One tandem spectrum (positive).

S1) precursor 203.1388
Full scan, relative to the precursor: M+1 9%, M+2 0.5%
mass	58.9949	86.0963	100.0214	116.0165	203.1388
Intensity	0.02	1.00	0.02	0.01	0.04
annotation	-	C5H12N+	-	-	C9H19N2O3+ (precursor)
Which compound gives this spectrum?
Best ion formula, uncertain: C9H19N2O3+. Likely class: Carboxylic acids and derivatives. Observed at 4.5 min. Collision energy 57.
Structure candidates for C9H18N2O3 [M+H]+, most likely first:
- 0.24 Leu-ala, CC(C)CC(N)C(=O)NC(C)C(=O)O
- 0.03 Ala-Leu, CC(C)CC(NC(=O)C(C)N)C(=O)O
- 0.73 something else

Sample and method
Species: Homo sapiens
Acquired on: Thermo Q Exactive HF hybrid Orbitrap
Material: A549 cells
Treatment: mock infection (DMEM only)
Strain: A549
Time: 4 days
This injection: genotype: Human
Project: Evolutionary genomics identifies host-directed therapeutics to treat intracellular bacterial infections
